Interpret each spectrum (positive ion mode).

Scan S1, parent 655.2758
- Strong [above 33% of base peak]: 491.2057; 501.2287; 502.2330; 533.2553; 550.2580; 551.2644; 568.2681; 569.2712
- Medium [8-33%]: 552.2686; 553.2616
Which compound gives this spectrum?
Tentative composition C36H39N4O8+. A better scan would help confirm this. (p = 0.84). RT 20.9 min.
Peak assignments: 491.2057 C29H31O7+ (C7H8N4O lost); 501.2287 C32H29N4O2+ (C4H10O6 lost); 533.2553 C33H33N4O3+ (C3H6O5 lost); 550.2580 C35H36NO5+ (CH3N3O3 lost); 568.2681 C35H38NO6+ (CHN3O2 lost)

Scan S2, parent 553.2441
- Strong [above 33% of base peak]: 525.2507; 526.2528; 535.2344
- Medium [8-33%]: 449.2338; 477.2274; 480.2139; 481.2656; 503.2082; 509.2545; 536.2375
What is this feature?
C32H33N4O5+; most likely C32H32N4O5 as [M+H]+. No structure assigned. (p = 0.83). RT 20.9 min.
Peak assignments: 449.2338 C29H29N4O+ (C3H4O4 lost); 477.2274 C30H29N4O2+ (C2H4O3 lost); 503.2082 C31H27N4O3+ (CH6O2 lost); 509.2545 C31H33N4O3+ (CO2 lost); 525.2507 C31H33N4O4+ (CO lost); 535.2344 C32H31N4O4+ (H2O lost)

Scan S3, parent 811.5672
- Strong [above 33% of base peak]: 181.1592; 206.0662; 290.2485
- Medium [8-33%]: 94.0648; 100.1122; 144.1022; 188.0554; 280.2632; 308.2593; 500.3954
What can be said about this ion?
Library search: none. Formula: undetermined. Low-mass fragments fit 144.1022 C7H14NO2+, 100.1122 C6H14N+, 94.0648 C6H8N+. RT 21.0 min.

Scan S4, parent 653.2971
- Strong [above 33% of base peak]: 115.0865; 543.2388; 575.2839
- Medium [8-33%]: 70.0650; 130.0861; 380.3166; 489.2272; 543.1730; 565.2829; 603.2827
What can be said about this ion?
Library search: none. Formula: undetermined. Low-mass fragments fit 130.0861 C6H12NO2+, 115.0865 C5H11N2O+, 70.0650 C4H8N+. RT 21.1 min.

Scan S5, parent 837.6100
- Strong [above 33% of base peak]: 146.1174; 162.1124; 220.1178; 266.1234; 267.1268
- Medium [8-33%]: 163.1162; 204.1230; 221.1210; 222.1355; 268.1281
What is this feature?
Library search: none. Formula: undetermined. Low-mass fragments fit 162.1124 C7H16NO3+, 146.1174 C7H16NO2+. RT 21.2 min.

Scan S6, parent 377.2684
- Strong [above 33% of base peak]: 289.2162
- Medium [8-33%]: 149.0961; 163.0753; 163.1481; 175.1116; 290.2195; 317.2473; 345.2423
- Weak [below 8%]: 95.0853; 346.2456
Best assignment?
C23H37O4+; most likely C23H36O4 as [M+H]+. No structure assigned. (p = 0.83). RT 21.2 min.
Peak assignments: 95.0853 C7H11+; 149.0961 C10H13O+; 163.0753 C10H11O2+; 163.1481 C12H19+; 175.1116 C12H15O+; 289.2162 C19H29O2+ (C4H8O2 lost); 317.2473 C21H33O2+ (C2H4O2 lost); 345.2423 C22H33O3+ (CH4O lost)

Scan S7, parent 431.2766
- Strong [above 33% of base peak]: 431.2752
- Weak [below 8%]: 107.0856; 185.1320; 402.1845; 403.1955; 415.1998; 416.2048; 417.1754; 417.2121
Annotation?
Tentative composition C24H40NaO5+. This ion alone may not settle the call. RT 21.2 min.

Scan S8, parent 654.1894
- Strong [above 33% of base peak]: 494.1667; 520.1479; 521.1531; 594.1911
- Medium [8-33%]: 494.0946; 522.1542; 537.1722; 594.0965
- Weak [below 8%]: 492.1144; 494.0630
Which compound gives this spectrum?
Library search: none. Formula candidates: C33H31F3N3O6S+ 0.24. RT 21.3 min.

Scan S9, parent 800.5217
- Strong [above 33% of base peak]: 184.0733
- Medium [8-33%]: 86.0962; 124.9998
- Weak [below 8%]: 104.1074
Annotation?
Tentative composition C44H76NNaO8P+. Class: Glycerophospholipids. (p = 0.81). RT 21.5 min.
Peak assignments: 86.0962 C5H12N+; 104.1074 C5H14NO+

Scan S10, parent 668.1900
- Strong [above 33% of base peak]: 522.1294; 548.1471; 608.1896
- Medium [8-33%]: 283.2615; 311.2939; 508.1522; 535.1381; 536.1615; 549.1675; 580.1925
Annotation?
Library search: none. Formula candidates: C32H34N3O11S+ 0.16. RT 21.7 min.

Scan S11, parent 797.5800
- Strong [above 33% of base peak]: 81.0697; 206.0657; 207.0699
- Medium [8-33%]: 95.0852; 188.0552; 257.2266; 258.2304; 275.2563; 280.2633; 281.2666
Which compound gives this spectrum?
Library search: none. Formula: undetermined. Low-mass fragments fit 95.0852 C7H11+, 81.0697 C6H9+. RT 21.8 min.

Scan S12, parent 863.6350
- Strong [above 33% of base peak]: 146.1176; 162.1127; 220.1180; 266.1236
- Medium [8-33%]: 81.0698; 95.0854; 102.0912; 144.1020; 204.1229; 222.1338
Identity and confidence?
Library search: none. Formula: undetermined. Low-mass fragments fit 162.1127 C7H16NO3+, 146.1176 C7H16NO2+, 144.1020 C7H14NO2+, 102.0912 C5H12NO+, 95.0854 C7H11+, 81.0698 C6H9+. RT 21.8 min.

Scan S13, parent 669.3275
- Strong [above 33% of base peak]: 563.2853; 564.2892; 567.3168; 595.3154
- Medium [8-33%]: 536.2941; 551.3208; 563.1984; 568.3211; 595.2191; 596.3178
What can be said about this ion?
C38H45N4O7+; most likely C38H44N4O7 as [M+H]+. No structure assigned. Class: Tetrapyrroles and derivatives. A better scan would help confirm this. (p = 0.90). RT 21.9 min.
Chance of each structure for C38H44N4O7 [M+H]+: 0.19 CCc1c(C)c2[nH]c1=Cc1[nH]c3c(c1C)C(=O)C(C)(C(=O)OC)C3=C1NC(=Cc3[nH]c(c(CC(=O)OC)c3C)C=2)C(C)C1CCC(=O)OC; 0.81 other
Peak assignments: 536.2941 C37H36N4+•; 563.2853 C31H39N4O6+ (C7H6O lost); 595.3154 C37H43N2O5+ (CH2N2O2 lost)

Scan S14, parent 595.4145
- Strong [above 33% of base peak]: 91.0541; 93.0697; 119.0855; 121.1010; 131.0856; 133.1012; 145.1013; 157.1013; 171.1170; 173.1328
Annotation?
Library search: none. Formula candidates: C41H55O3+ 0.85. Top candidate: [M+H]+ of C41H54O3. Under C41H55O3+: main product ions: 173.1328 C13H17+, 171.1170 C13H15+, 157.1013 C12H13+, 145.1013 C11H13+, 133.1012 C10H13+, 131.0856 C10H11+, 121.1010 C9H13+, 119.0855 C9H11+, 93.0697 C7H9+, 91.0541 C7H7+. RT 22.4 min.

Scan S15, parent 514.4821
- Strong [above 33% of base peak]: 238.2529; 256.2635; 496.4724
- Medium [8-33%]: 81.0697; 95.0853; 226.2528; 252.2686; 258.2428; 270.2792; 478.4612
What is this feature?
Tentatively the lipid Cer 31:0;O3 (C31H63NO4, [M+H]+). (p = 0.61). RT 22.7 min.
Peak assignments: 81.0697 C6H9+; 95.0853 C7H11+; 226.2528 C15H32N+; 238.2529 C16H32N+; 252.2686 C17H34N+; 256.2635 C16H34NO+; 258.2428 C15H32NO2+; 270.2792 C17H36NO+; 478.4612 C31H60NO2+ (2 H2O lost); 496.4724 C31H62NO3+ (H2O lost)

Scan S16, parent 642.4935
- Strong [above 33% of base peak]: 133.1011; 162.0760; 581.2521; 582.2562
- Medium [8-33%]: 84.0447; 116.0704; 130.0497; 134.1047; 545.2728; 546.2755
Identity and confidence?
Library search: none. Formula: undetermined. Low-mass fragments fit 162.0760 C6H12NO4+, 133.1011 C10H13+, 130.0497 C5H8NO3+, 116.0704 C5H10NO2+, 84.0447 C4H6NO+. RT 22.8 min.

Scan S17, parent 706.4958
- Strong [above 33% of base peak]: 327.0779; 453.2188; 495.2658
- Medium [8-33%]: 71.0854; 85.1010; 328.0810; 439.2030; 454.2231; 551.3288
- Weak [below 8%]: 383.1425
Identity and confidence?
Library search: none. Formula: undetermined. Low-mass fragments fit 85.1010 C6H13+, 71.0854 C5H11+. RT 22.9 min.

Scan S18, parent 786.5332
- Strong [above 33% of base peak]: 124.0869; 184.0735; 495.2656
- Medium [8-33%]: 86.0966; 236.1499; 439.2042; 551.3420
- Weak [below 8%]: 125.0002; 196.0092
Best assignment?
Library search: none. Formula: undetermined. Low-mass fragments fit 124.0869 C6H10N3+, 86.0966 C5H12N+. RT 22.9 min.

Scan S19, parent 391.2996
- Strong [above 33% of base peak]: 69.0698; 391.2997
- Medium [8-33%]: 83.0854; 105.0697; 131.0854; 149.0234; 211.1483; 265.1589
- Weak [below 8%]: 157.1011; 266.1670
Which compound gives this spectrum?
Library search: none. Formula candidates: C28H39O+ 0.71. Under C28H39O+: assigned ions: 265.1589 C19H21O+, 211.1483 C16H19+, 157.1011 C12H13+, 131.0854 C10H11+, 105.0697 C8H9+, 83.0854 C6H11+, 69.0698 C5H9+. RT 22.9 min.

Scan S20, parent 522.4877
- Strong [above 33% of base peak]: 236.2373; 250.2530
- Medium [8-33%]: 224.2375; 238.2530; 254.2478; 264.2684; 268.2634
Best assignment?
Tentatively the lipid Cer 33:2;O2 (C33H63NO3, [M+H]+). (p = 0.54). RT 23.0 min.
Peak assignments: 224.2375 C15H30N+; 236.2373 C16H30N+; 238.2530 C16H32N+; 250.2530 C17H32N+; 254.2478 C16H32NO+; 264.2684 C18H34N+; 268.2634 C17H34NO+

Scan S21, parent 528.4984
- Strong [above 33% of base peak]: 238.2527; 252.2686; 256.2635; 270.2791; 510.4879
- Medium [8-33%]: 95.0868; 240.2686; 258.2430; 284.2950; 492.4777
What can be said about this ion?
C32H66NO4+; most likely C32H65NO4 as [M+H]+. No structure assigned. Class: Sphingolipids. (p = 0.99). RT 23.1 min.
Peak assignments: 238.2527 C16H32N+; 240.2686 C16H34N+; 252.2686 C17H34N+; 256.2635 C16H34NO+; 258.2430 C15H32NO2+; 270.2791 C17H36NO+; 284.2950 C18H38NO+; 492.4777 C32H62NO2+ (2 H2O lost); 510.4879 C32H64NO3+ (H2O lost)

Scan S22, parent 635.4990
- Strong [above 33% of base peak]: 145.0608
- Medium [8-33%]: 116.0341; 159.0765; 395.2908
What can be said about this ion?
Tentative composition C37H67N2O6+. (p = 0.55). RT 23.2 min.
Peak assignments: 116.0341 C4H6NO3+; 145.0608 C5H9N2O3+; 159.0765 C6H11N2O3+; 395.2908 C22H39N2O4+

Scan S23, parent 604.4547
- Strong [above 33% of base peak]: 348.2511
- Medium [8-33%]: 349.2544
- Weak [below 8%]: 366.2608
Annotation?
C34H63NNaO6+; most likely C34H63NO6 as [M+Na]+. No structure assigned. (p = 0.83). RT 23.2 min.
Peak assignments: 348.2511 C19H35NNaO3+; 366.2608 C19H37NNaO4+

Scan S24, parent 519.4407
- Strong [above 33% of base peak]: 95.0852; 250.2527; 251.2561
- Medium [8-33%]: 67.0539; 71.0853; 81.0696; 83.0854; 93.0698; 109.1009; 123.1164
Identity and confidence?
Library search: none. Formula: undetermined. Low-mass fragments fit 123.1164 C9H15+, 109.1009 C8H13+, 95.0852 C7H11+, 93.0698 C7H9+, 83.0854 C6H11+, 81.0696 C6H9+, 71.0853 C5H11+, 67.0539 C5H7+. RT 23.3 min.

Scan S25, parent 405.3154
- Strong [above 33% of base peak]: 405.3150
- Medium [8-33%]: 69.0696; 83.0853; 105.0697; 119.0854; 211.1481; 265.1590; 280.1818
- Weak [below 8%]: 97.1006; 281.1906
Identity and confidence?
Tentative composition C29H41O+. A better scan would help confirm this. (p = 0.75). RT 23.3 min.
Peak assignments: 69.0696 C5H9+; 83.0853 C6H11+; 97.1006 C7H13+; 105.0697 C8H9+; 119.0854 C9H11+; 211.1481 C16H19+ (C13H22O lost); 265.1590 C19H21O+ (C10H20 lost); 280.1818 C20H24O+•; 281.1906 C20H25O+ (C9H16 lost); 405.3150 precursor

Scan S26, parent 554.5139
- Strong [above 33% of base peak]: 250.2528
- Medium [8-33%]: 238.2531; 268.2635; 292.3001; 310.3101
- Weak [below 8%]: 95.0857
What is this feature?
Probably Cer 34:1;O3, C34H67NO4, as [M+H]+. (p = 0.80). RT 23.4 min.
Peak assignments: 95.0857 C7H11+; 238.2531 C16H32N+; 250.2528 C17H32N+; 268.2635 C17H34NO+; 292.3001 C20H38N+; 310.3101 C20H40NO+

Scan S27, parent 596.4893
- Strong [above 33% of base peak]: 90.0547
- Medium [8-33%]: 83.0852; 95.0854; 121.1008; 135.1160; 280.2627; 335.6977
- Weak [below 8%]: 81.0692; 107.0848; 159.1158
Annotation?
Tentative composition C35H66NO6+. (p = 0.51). RT 23.5 min.
Peak assignments: 81.0692 C6H9+; 83.0852 C6H11+; 95.0854 C7H11+; 107.0848 C8H11+; 121.1008 C9H13+; 135.1160 C10H15+; 159.1158 C12H15+; 280.2627 C18H34NO+

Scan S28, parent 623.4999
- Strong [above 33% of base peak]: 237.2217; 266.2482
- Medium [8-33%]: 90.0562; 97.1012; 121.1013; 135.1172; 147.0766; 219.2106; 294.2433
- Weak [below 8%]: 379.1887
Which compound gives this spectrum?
Tentative composition C36H67N2O6+. (p = 0.63). RT 23.6 min.
Peak assignments: 97.1012 C7H13+; 121.1013 C9H13+; 135.1172 C10H15+; 147.0766 C5H11N2O3+; 219.2106 C16H27+; 237.2217 C16H29O+; 266.2482 C17H32NO+; 294.2433 C18H32NO2+

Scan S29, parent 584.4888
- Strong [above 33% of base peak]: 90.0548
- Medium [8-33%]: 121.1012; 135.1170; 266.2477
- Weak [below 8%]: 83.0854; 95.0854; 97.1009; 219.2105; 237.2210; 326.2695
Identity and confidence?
Tentative composition C34H66NO6+. Class: Carboxylic acids and derivatives. (p = 0.87). RT 23.7 min.
Peak assignments: 83.0854 C6H11+; 90.0548 C3H8NO2+; 95.0854 C7H11+; 97.1009 C7H13+; 121.1012 C9H13+; 135.1170 C10H15+; 219.2105 C16H27+; 237.2210 C16H29O+; 266.2477 C17H32NO+; 326.2695 C19H36NO3+

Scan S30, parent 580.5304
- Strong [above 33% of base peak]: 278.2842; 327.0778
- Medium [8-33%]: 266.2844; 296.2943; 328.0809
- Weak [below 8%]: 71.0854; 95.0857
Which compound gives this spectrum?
Tentatively the lipid Cer 36:2;O3 (C36H69NO4, [M+H]+). (p = 0.54). RT 23.7 min.
Peak assignments: 71.0854 C5H11+; 95.0857 C7H11+; 266.2844 C18H36N+; 278.2842 C19H36N+; 296.2943 C19H38NO+

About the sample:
Source given for the study: environmental samples
MS platform: Q Exactive
Preparation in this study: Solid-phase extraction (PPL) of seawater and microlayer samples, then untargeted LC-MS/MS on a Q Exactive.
Material: total organic matter
Extract: solid-phase extraction (PPL)
Setting: seaspray mesocosm
Study: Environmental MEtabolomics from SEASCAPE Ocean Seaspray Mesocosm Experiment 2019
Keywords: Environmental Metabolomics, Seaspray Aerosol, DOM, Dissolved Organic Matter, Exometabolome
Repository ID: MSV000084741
